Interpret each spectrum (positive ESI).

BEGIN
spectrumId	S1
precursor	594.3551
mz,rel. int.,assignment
594.356,100.00,C30H54NNaO7P+ (precursor)
592.407,0.51,
577.479,0.50,
576.463,1.32,
559.482,1.15,
558.466,1.95,
535.281,27.34,C27H45NaO7P+
534.295,1.93,C27H46NNaO6P+
478.259,1.87,
475.215,1.29,
431.189,0.87,
389.306,2.23,C25H41O3+
339.249,0.89,
184.073,8.07,
146.982,0.96,
104.108,2.85,
86.100,0.55,
END
Probably LPC 22:4, C30H54NO7P, as [M+Na]+. Elutes at 112 s.

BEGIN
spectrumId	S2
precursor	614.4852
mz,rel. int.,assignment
614.486,100.00,C31H68NO10+ (precursor)
612.512,1.09,
597.460,6.25,C31H65O10+
415.255,44.73,C18H39O10+
397.243,0.52,
371.229,2.64,C16H35O9+
327.203,1.43,
309.191,1.22,
283.176,0.66,
265.165,1.38,
239.148,0.57,
221.138,2.64,C10H21O5+
177.112,7.90,C8H17O4+
133.086,13.98,C6H13O3+
131.070,0.51,
89.060,5.75,C4H9O2+
END
C31H68NO10+; most likely C31H64O10 as [M+NH4]+. No structure assigned. Elutes at 112 s.
Possible structures for C31H64O10 [M+NH4]+ (probability): CCCCCCCCCCCCCOCCOCCOCCOCCOCCOCCOCCOCCOCCO: 0.05; CCCCCCCC(CCCCC)OCCOCCOCCOCCOCCOCCOCCOCCOCCO: 0.05; CCCCCCCCCCCC(C)OCCOCCOCCOCCOCCOCCOCCOCCOCCO (in silico): 0.03; other: 0.87

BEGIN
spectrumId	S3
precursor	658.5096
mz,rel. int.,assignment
658.511,100.00,C33H72NO11+ (precursor)
656.395,1.04,
641.483,3.37,C33H69O11+
459.281,35.50,C20H43O11+
415.255,1.81,C18H39O10+
371.228,1.40,
353.217,0.70,
327.202,0.70,
309.191,1.09,
265.165,1.48,C12H25O6+
221.138,1.98,C10H21O5+
177.111,7.20,C8H17O4+
175.095,0.52,
133.085,11.10,C6H13O3+
131.070,0.50,
89.060,4.23,C4H9O2+
END
C33H72NO11+; most likely C33H68O11 as [M+NH4]+. No structure assigned. Elutes at 112 s.
Possible structures for C33H68O11 [M+NH4]+ (probability): CCCCCCCCCCCC(C)OCCOCCOCCOCCOCCOCCOCCOCCOCCOCCO: 0.28; C13-Alcohol-10-ethoxylate, CCCCCCCCCCCCCOCCOCCOCCOCCOCCOCCOCCOCCOCCOCCO: 0.10; other: 0.62

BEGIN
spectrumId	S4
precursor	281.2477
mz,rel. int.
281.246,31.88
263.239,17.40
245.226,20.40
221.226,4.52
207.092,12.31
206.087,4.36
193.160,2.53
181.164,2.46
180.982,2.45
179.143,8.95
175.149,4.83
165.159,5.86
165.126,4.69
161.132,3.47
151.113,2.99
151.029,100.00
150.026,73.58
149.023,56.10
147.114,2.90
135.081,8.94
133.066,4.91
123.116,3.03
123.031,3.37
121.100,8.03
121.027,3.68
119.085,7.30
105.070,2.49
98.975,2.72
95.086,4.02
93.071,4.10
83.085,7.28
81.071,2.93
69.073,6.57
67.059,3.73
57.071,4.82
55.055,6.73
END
Ion formula probably C18H33O2+. Another ion of the same compound would help confirm this. Much of the strong signal is not assigned to this ion. Elutes at 113 s.

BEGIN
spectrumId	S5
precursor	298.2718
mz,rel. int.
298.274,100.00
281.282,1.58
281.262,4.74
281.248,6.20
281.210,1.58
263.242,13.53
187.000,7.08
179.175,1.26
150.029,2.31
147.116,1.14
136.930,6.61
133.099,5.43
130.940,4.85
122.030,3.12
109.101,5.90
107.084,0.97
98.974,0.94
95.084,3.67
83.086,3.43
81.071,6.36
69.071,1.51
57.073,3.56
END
Low-mass fragments fit 109.101 C8H13+, 83.086 C6H11+, 69.071 C5H9+. Elutes at 113 s.

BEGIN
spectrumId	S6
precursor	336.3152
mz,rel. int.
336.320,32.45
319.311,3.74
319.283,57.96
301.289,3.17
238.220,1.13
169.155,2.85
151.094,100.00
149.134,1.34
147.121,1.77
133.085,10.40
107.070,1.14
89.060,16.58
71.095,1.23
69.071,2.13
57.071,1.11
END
Ion formula probably C18H42NO4+. This scan alone may not settle the call. Elutes at 116 s.

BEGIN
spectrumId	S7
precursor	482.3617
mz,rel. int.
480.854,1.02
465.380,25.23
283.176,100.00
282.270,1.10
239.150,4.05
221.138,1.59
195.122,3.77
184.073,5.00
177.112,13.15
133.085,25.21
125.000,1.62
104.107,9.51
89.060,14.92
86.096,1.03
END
Ion formula probably C24H53NO6P+. Elutes at 119 s.

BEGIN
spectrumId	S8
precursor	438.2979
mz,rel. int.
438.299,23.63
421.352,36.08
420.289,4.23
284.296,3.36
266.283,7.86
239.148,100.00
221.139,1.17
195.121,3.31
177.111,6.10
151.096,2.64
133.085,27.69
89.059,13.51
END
Ion formula probably C21H45NO6P+. Elutes at 121 s.

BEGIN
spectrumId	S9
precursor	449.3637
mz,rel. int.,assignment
449.361,100.00,C28H49O4+ (precursor)
433.147,11.44,
431.352,56.30,C28H47O3+
413.342,34.33,C28H45O2+
403.356,41.11,C27H47O2+
395.335,7.29,
389.339,8.26,C26H45O2+
389.197,28.83,
385.342,6.00,C27H45O+
361.280,3.49,
337.032,6.73,
333.271,1.67,
319.257,2.18,
305.244,3.20,
283.238,7.71,
269.225,1.00,
261.258,1.48,
237.179,0.94,
215.176,3.59,
197.129,2.57,
165.128,1.57,
163.143,2.34,
163.106,3.12,
145.101,4.42,C11H13+
133.100,2.11,
95.087,3.57,
87.048,0.57,
85.102,2.25,
81.072,2.20,
END
Ion formula C28H49O4+; adduct and structure open. This scan alone may not settle the call. Elutes at 121 s.

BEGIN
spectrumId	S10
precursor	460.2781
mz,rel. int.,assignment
460.276,100.00,C21H44NNaO6P+ (precursor)
417.238,25.15,C19H39NaO6P+
415.213,40.87,
281.137,4.55,
177.000,0.90,
176.991,4.06,C3H7NaO5P+
145.997,0.82,
135.079,11.32,C9H11O+
129.058,2.31,
121.099,0.75,
119.083,20.94,
95.085,0.66,
END
Ion formula probably C21H44NNaO6P+. Another ion of the same compound would help confirm this. Elutes at 122 s.

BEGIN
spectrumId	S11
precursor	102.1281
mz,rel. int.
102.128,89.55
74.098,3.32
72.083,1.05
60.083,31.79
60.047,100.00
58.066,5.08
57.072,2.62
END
Ion formula probably C6H16N+. Elutes at 123 s.

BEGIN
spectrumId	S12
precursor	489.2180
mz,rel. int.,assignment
489.216,51.81,C23H39O7P2+ (precursor)
433.154,34.77,C19H31O7P2+
377.091,100.00,C15H23O7P2+
321.028,44.07,C11H15O7P2+
254.982,1.52,
241.061,3.04,
175.014,3.98,
165.030,1.97,
147.019,15.80,C5H8O3P+
129.009,1.50,
117.009,1.15,
END
Ion formula probably C23H39O7P2+. Another ion of the same compound would help confirm this. Elutes at 124 s.

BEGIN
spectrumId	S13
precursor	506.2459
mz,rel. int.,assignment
506.245,18.03,C23H42NO7P2+ (precursor)
489.217,92.43,C23H39O7P2+
433.154,42.90,C19H31O7P2+
377.091,100.00,C15H23O7P2+
365.302,1.10,
347.083,1.02,
321.027,43.24,C11H15O7P2+
241.062,2.42,
240.098,1.63,
223.051,1.16,
184.072,1.79,
175.013,1.63,
165.030,1.12,
147.019,11.55,C5H8O3P+
129.008,1.16,
125.000,1.05,
104.105,1.70,
END
C23H42NO7P2+; most likely C23H38O7P2 as [M+NH4]+. No structure assigned. Elutes at 124 s.
Possible structures for C23H38O7P2 [M+NH4]+ (probability): CC(C)(C)c1cc(C(C)(C)C)c(OP2OCC3(CO2)COP(=O)(O)OC3)c(C(C)(C)C)c1 (in silico): 0.18; other: 0.82

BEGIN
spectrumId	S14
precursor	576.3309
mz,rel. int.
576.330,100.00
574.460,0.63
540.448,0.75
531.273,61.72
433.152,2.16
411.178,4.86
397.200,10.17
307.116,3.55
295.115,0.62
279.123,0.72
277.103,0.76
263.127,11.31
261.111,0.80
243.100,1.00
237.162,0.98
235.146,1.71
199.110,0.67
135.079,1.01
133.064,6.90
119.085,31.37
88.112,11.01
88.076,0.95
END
Low-mass fragments fit 88.112 C5H14N+. Ranked ion formulas (unconfirmed): C28H51NO9P+ (score 0.23, explains 96%). Elutes at 125 s.

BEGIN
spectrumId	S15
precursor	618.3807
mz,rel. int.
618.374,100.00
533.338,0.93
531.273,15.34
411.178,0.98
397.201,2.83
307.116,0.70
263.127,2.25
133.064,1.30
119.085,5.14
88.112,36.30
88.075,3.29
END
Low-mass fragments fit 88.112 C5H14N+, 88.075 C4H10NO+. Ranked ion formulas (unconfirmed): C38H52NO6+ (score 0.12, explains 100%). Elutes at 125 s.

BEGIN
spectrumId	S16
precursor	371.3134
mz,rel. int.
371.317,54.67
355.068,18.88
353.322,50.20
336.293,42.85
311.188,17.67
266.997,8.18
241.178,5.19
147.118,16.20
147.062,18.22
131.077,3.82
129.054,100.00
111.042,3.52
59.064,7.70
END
Ion formula C22H43O4+; adduct and structure open. This scan alone may not settle the call. Elutes at 126 s.

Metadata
Preparation in this study: Serum lipid extraction.
Run type: pooled QC
Method: LC-QTOF positive mode
Study: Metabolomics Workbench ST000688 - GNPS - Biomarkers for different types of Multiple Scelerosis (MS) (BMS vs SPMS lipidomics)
Keywords: Metabolomics Workbench, ST000688, MS analysis
MassIVE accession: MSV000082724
